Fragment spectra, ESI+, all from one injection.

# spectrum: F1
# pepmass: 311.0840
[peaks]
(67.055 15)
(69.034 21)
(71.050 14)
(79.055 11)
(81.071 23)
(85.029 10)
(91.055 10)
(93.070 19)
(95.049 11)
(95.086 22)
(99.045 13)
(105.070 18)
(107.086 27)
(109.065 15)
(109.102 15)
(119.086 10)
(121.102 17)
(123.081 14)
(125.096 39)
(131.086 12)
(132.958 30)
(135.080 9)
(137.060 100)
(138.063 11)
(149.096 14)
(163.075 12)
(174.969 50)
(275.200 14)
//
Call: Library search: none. Formula: undetermined. Fragments with one fitting formula: 131.086 C10H11+, 119.086 C9H11+, 109.102 C8H13+, 107.086 C8H11+, 105.070 C8H9+, 95.086 C7H11+, 95.049 C6H7O+, 93.070 C7H9+, 91.055 C7H7+, 85.029 C4H5O2+. Elutes at 197 s.

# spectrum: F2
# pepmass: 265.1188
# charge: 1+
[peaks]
(81.070 3)
(91.055 3)
(99.044 4)
(103.055 4)
(105.070 3)
(115.054 18) (C9H7+)
(117.070 38) (C9H9+)
(119.086 3)
(129.070 3)
(131.085 4) (C10H11+)
(145.065 78) (C10H9O+)
(147.080 5) (C10H11O+)
(155.060 9) (C10H7N2+)
(156.057 17) (C11H8O+•)
(157.065 4) (C11H9O+)
(159.080 4) (C11H11O+)
(161.060 4) (C10H9O2+)
(173.060 100) (C11H9O2+ (C2H8N2O2 lost))
(175.076 4)
(187.076 5) (C12H11O2+ (CH6N2O2 lost))
(190.062 33) (C11H10O3+•)
(203.071 18) (C12H11O3+ (CH6N2O lost))
(205.086 87) (C12H13O3+ (CH4N2O lost))
(207.102 4)
(217.086 58)
(235.096 8)
(247.096 3)
(247.132 3)
//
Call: Ion C13H17N2O4+, likely [M+H]+ of C13H16N2O4; structure open. Estimated probability 0.76. Elutes at 205 s.

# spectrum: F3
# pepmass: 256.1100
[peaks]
(55.055 6) (C4H7+)
(57.071 7) (C4H9+)
(67.055 8) (C5H7+)
(69.071 5) (C5H9+)
(72.081 100) (C4H10N+)
(73.085 17)
(79.055 6) (C6H7+)
(81.070 25) (C6H9+)
(82.073 5)
(84.960 4)
(85.065 5) (C5H9O+)
(95.086 4) (C7H11+)
(98.097 6) (C6H12N+)
(123.117 15) (C9H15+)
(124.121 8)
(153.091 5) (C9H13O2+)
(220.133 7) (C13H18NO2+ (HCl lost))
//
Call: Ion formula probably C13H19ClNO2+. This spectrum alone may not be enough to confirm it. Estimated probability 0.55. Elutes at 235 s.
Structure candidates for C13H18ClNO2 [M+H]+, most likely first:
Radafaxine, CC1NC(C)(C)COC1(O)c1cccc(Cl)c1 (0.12)
hydroxybupropion, CC(NC(C)(C)CO)C(=O)c1cccc(Cl)c1 (0.03)
other (0.85)

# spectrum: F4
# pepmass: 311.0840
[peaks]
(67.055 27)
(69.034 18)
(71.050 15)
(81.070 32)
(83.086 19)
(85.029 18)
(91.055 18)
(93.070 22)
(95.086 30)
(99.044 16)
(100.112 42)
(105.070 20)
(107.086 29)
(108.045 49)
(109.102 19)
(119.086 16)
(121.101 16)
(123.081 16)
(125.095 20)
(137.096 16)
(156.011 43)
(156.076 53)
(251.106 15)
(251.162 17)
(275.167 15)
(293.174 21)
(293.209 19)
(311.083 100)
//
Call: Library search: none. Formula: undetermined. Fragments with one fitting formula: 119.086 C9H11+, 109.102 C8H13+, 108.045 C6H6NO+, 107.086 C8H11+, 100.112 C6H14N+, 99.044 C5H7O2+, 95.086 C7H11+, 93.070 C7H9+, 91.055 C7H7+, 85.029 C4H5O2+, 83.086 C6H11+. Elutes at 263 s.

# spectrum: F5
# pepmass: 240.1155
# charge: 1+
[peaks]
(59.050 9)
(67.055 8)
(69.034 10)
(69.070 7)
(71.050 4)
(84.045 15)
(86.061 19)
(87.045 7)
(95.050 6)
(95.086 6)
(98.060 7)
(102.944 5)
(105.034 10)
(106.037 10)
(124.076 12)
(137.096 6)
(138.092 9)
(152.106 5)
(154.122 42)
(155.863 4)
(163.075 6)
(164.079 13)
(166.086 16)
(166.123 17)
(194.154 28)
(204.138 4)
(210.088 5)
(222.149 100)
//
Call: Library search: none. Formula: undetermined. Fragments with one fitting formula: 166.123 C10H16NO+, 154.122 C9H16NO+, 138.092 C8H12NO+, 137.096 C9H13O+, 124.076 C7H10NO+, 98.060 C5H8NO+, 69.070 C5H9+. Elutes at 281 s.

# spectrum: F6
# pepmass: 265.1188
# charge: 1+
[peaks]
(55.055 57) (C4H7+)
(67.055 56) (C5H7+)
(71.050 48) (C4H7O+)
(79.055 46) (C6H7+)
(81.070 82) (C6H9+)
(85.065 47) (C5H9O+)
(93.070 74) (C7H9+)
(95.049 66) (C6H7O+)
(95.086 84) (C7H11+)
(97.065 48) (C6H9O+)
(99.044 88) (C5H7O2+)
(105.070 54) (C8H9+)
(107.086 61) (C8H11+)
(109.065 65) (C7H9O+)
(109.102 54) (C8H13+)
(117.070 63) (C9H9+)
(121.065 53) (C8H9O+)
(123.081 61) (C8H11O+)
(131.086 54) (C10H11+)
(133.101 51) (C10H13+)
(145.065 60) (C10H9O+)
(145.101 52) (C11H13+)
(161.096 50) (C11H13O+)
(173.060 78) (C11H9O2+ (C2H8N2O2 lost))
(205.086 100) (C12H13O3+ (CH4N2O lost))
(205.122 60)
(207.102 56) (C12H15O3+ (CH2N2O lost))
(247.169 50)
//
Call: Ion formula probably C13H17N2O4+. A better scan would help confirm this. Estimated probability 0.70. Elutes at 283 s.

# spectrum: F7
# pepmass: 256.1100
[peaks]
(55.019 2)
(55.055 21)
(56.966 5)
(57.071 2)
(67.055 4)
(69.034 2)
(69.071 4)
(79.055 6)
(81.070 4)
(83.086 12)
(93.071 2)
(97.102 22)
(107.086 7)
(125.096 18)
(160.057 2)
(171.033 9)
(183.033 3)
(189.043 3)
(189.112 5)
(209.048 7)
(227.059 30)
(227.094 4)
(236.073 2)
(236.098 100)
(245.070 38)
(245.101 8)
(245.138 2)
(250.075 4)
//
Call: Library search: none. Formula: undetermined. Fragments with one fitting formula: 125.096 C8H13O+, 107.086 C8H11+, 97.102 C7H13+. Elutes at 287 s.

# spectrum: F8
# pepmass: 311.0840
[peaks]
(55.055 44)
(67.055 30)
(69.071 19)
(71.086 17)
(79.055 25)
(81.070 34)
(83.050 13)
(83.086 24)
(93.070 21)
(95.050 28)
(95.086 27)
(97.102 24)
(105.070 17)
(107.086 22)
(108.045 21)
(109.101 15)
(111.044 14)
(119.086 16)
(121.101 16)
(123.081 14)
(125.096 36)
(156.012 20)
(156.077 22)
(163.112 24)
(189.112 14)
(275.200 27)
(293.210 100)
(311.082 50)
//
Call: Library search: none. Formula: undetermined. Fragments with one fitting formula: 119.086 C9H11+, 111.044 C6H7O2+, 109.101 C8H13+, 108.045 C6H6NO+, 107.086 C8H11+, 97.102 C7H13+, 95.086 C7H11+, 95.050 C6H7O+, 93.070 C7H9+. Elutes at 289 s.

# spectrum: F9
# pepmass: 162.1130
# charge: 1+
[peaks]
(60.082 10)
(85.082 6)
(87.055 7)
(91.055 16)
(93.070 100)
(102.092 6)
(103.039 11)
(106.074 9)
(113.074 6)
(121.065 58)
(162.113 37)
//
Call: Composition C7H16NO3+; not identified further. Elutes at 313 s.

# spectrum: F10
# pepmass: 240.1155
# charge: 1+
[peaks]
(53.992 18)
(55.055 22) (C4H7+)
(56.966 36)
(57.071 100) (C4H9+)
(58.066 33) (C3H8N+)
(67.055 25) (C5H7+)
(69.070 25) (C5H9+)
(71.086 57) (C5H11+)
(81.070 31) (C6H9+)
(85.102 39) (C6H13+)
(93.070 21) (C7H9+)
(95.086 49) (C7H11+)
(99.080 17) (C6H11O+)
(105.034 36) (C7H5O+)
(106.038 23)
(106.921 17)
(109.102 51) (C8H13+)
(164.079 27)
(178.797 22)
(183.174 27)
(193.859 19)
//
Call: Ion formula probably C13H19ClNO+. Estimated probability 0.54. Elutes at 319 s.

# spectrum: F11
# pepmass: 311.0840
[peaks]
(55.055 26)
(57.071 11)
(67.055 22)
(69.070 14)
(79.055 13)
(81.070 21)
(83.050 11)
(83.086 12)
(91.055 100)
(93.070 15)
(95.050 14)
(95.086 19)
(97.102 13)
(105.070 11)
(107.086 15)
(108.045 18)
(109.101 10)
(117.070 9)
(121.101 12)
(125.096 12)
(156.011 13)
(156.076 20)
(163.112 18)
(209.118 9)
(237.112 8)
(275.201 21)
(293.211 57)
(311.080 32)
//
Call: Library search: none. Formula: undetermined. Fragments with one fitting formula: 156.076 C6H10N3O2+, 117.070 C9H9+, 109.101 C8H13+, 108.045 C6H6NO+, 107.086 C8H11+, 105.070 C8H9+, 97.102 C7H13+, 95.086 C7H11+, 95.050 C6H7O+, 91.055 C7H7+, 83.050 C5H7O+, 81.070 C6H9+. Elutes at 321 s.

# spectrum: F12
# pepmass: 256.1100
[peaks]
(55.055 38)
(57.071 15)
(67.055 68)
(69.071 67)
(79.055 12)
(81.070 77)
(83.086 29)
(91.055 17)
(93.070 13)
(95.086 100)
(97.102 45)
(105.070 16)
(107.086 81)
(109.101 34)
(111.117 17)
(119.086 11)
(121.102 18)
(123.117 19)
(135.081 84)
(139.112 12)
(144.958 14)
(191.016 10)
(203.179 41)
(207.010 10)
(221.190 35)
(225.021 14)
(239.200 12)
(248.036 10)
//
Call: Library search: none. Formula candidates: C13H19ClNO2+ (59% of fragment height). Fragments with one fitting formula: 139.112 C9H15O+, 135.081 C9H11O+, 123.117 C9H15+, 121.102 C9H13+, 119.086 C9H11+, 111.117 C8H15+, 109.101 C8H13+, 107.086 C8H11+, 105.070 C8H9+, 97.102 C7H13+, 95.086 C7H11+, 93.070 C7H9+, 83.086 C6H11+, 81.070 C6H9+. Elutes at 341 s.

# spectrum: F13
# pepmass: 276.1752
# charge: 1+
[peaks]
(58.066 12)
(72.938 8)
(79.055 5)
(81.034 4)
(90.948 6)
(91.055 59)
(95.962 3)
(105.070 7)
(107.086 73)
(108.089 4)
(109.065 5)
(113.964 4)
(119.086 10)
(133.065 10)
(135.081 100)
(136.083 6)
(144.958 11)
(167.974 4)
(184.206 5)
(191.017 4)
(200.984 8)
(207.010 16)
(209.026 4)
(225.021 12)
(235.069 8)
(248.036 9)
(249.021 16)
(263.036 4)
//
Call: Composition C20H22N+; not identified further. A better scan would help confirm this. Elutes at 341 s.

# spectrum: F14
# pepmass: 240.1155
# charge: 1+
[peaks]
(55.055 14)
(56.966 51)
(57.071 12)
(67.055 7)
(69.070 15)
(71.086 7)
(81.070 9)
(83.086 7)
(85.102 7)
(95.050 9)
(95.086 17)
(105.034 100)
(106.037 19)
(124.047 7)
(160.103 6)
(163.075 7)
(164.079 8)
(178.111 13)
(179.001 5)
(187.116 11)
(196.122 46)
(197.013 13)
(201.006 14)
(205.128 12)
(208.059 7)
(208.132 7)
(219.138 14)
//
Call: Ion formula probably C13H19ClNO+. This spectrum alone may not be enough to confirm it. Elutes at 358 s.

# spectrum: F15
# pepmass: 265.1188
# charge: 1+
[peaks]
(55.055 68) (C4H7+)
(57.071 32) (C4H9+)
(67.055 40) (C5H7+)
(69.071 25) (C5H9+)
(71.086 53) (C5H11+)
(79.055 43) (C6H7+)
(81.071 56) (C6H9+)
(83.086 34) (C6H11+)
(85.065 28) (C5H9O+)
(91.055 35) (C7H7+)
(93.070 53) (C7H9+)
(95.086 56) (C7H11+)
(99.081 33) (C6H11O+)
(105.070 24) (C8H9+)
(107.086 43) (C8H11+)
(119.086 89) (C9H11+)
(121.065 27) (C8H9O+)
(121.101 31) (C9H13+)
(123.044 69) (C7H7O2+)
(123.081 37) (C8H11O+)
(125.024 57) (C6H5O3+)
(135.081 62) (C9H11O+)
(145.101 24) (C11H13+)
(147.080 100) (C10H11O+)
(165.091 79) (C10H13O2+)
(195.102 84) (C11H15O3+ (C2H2N2O lost))
(247.133 29)
(247.169 57)
//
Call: Ion formula probably C13H17N2O4+. Estimated probability 0.60. Elutes at 366 s.

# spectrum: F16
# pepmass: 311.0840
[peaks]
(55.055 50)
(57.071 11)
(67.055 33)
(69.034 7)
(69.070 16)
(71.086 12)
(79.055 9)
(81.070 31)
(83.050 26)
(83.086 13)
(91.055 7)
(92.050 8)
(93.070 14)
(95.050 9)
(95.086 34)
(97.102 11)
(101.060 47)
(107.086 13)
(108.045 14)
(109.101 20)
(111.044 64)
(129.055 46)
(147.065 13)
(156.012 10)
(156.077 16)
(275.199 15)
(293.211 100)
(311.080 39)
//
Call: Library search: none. Formula: undetermined. Fragments with one fitting formula: 147.065 C6H11O4+, 129.055 C6H9O3+, 111.044 C6H7O2+, 109.101 C8H13+, 108.045 C6H6NO+, 107.086 C8H11+, 101.060 C5H9O2+, 97.102 C7H13+, 95.086 C7H11+, 95.050 C6H7O+, 92.050 C6H6N+, 83.086 C6H11+. Elutes at 372 s.

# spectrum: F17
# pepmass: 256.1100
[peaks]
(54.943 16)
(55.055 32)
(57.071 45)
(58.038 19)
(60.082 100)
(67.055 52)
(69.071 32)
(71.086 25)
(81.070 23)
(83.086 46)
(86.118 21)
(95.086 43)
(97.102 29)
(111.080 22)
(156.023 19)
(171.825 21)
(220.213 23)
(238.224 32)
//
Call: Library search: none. Formula: undetermined. Fragments with one fitting formula: 111.080 C7H11O+, 97.102 C7H13+, 95.086 C7H11+, 81.070 C6H9+. Elutes at 377 s.

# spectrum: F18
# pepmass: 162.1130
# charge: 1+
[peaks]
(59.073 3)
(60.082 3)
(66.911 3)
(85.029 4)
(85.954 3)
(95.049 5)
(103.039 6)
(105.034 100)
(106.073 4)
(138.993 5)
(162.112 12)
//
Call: Ion formula probably C7H16NO3+. Some main peaks are unassigned, so the spectrum may be mixed. Elutes at 398 s.

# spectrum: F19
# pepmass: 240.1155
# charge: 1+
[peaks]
(53.039 6) (C4H5+)
(57.071 2)
(81.034 9) (C5H5O+)
(95.050 11) (C6H7O+)
(95.086 2)
(105.034 100) (C7H5O+)
(106.037 6)
(150.984 8)
(164.079 2)
(182.974 3)
(212.984 6)
(235.005 7)
//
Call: Ion formula probably C13H19ClNO+. Likely class: Benzene and substituted derivatives. Estimated probability 0.79. Elutes at 399 s.

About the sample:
Source given for the study: chemicals
Instrument: Q Exactive Plus
Preparation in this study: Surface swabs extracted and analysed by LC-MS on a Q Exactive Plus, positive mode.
Setting: door handle
Material: surface swab
Method: positive mode, Q Exactive Plus
Door handle site: D
Title: 06242021-swab-project- -run-by
Tags: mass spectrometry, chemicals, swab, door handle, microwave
